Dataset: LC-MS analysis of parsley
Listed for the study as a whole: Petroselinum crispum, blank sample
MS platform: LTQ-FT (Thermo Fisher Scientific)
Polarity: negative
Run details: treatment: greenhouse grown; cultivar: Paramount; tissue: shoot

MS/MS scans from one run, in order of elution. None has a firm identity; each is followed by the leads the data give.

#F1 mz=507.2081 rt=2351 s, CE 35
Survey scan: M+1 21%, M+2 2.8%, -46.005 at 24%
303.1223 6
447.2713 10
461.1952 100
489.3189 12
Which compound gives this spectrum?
Best ion formula, uncertain: C22H35O13-. This scan alone may not settle the call.

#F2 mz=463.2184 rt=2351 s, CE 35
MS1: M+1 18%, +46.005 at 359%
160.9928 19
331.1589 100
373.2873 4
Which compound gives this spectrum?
Best ion formula, uncertain: C21H35O11-. Another ion of the same compound would help confirm this.

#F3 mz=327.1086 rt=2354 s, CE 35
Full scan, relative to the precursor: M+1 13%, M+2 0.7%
101.0017 4
103.0106 5
113.0733 4
118.9532 5
146.9938 100 C4H3O6-
165.0638 15
308.1271 9
What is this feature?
Best ion formula, uncertain: C15H19O8-. This scan alone may not settle the call.
Structure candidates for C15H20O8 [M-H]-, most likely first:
  O=C(CCOC1OC(CO)C(O)C(O)C1O)c1ccc(O)cc1 0.11
  Oc1ccc(C=CCOCC2OC(O)C(O)C(O)C2O)cc1O 0.03
  other 0.86

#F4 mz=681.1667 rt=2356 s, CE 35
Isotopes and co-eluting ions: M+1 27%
315.0920 5 C10H19O11-
519.1132 100 C24H23O13-
561.1417 11
Which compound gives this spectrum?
Best ion formula, uncertain: C30H33O18-.
Structure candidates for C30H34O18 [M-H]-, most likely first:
  CC(O)C(=O)OC1C(Oc2c(-c3ccc(OC4OC(CO)C(O)C(O)C4O)cc3)oc3cc(O)cc(O)c3c2=O)OC(CO)C(O)C1O 0.10
  other 0.90

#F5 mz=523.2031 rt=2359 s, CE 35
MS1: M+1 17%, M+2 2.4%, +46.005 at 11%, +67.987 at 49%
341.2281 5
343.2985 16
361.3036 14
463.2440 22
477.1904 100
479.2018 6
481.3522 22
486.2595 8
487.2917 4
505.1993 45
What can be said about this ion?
Best ion formula, uncertain: C22H35O14-. Another ion of the same compound would help confirm this.

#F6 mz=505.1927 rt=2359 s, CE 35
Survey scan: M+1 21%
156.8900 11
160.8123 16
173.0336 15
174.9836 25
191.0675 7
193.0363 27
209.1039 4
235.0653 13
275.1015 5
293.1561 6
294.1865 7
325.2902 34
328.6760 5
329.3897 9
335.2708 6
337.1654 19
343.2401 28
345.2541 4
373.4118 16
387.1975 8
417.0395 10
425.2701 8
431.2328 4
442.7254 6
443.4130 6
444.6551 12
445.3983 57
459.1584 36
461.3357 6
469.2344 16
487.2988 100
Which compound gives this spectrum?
Best ion formula, uncertain: C22H33O13-. Much of the strong signal is not assigned to this ion.

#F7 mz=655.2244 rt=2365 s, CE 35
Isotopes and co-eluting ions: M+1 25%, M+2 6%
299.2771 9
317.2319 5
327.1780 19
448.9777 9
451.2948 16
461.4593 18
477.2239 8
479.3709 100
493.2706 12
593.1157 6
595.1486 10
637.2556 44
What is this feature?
Best ion formula, uncertain: C30H39O16-. This scan alone may not settle the call. Much of the strong signal is not assigned to this ion.

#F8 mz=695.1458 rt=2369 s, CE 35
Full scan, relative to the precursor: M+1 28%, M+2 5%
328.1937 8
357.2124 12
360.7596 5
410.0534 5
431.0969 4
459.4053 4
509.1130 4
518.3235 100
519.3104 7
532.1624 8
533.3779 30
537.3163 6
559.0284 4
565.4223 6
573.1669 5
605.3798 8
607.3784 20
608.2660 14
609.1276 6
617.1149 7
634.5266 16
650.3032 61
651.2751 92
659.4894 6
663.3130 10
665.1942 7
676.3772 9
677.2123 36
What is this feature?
Best ion formula, uncertain: C30H31O19-. This scan alone may not settle the call. Much of the strong signal is not assigned to this ion.

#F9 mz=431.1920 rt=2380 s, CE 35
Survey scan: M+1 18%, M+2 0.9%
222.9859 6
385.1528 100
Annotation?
Best ion formula, uncertain: C20H31O10-. This scan alone may not settle the call.

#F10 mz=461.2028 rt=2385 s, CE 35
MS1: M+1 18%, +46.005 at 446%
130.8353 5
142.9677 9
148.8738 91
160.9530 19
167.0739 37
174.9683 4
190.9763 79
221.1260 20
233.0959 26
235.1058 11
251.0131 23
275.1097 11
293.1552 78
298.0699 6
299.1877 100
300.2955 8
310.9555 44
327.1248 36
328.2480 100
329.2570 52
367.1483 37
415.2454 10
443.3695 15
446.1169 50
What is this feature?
Best ion formula, uncertain: C21H33O11-. Much of the strong signal is not assigned to this ion.

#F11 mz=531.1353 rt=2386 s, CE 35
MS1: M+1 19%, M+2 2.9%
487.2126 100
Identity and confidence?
Best ion formula, uncertain: C22H27O15-. This scan alone may not settle the call. Much of the strong signal is not assigned to this ion.

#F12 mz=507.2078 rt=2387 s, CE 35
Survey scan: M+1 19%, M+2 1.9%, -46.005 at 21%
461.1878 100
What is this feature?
Best ion formula, uncertain: C22H35O13-. Another ion of the same compound would help confirm this. Much of the strong signal is not assigned to this ion.

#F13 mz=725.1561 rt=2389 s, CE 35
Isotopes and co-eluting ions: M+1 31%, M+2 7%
477.0197 5
519.1511 37 C25H27O12-
563.0918 5
681.1696 100 C30H33O18-
706.3413 7
707.2192 5
What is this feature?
Best ion formula, uncertain: C31H33O20-. This scan alone may not settle the call.

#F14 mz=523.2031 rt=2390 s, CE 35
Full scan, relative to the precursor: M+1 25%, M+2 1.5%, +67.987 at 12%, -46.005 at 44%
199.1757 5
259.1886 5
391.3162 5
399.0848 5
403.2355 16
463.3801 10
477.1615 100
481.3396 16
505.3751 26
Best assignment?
Candidate ion formulas, none certain: C22H35O14- (32% of fragment height). Precursor loses C2H6O to 477.1615.

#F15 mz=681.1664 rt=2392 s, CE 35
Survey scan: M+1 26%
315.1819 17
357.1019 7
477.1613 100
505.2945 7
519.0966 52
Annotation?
Best ion formula, uncertain: C30H33O18-. This scan alone may not settle the call.
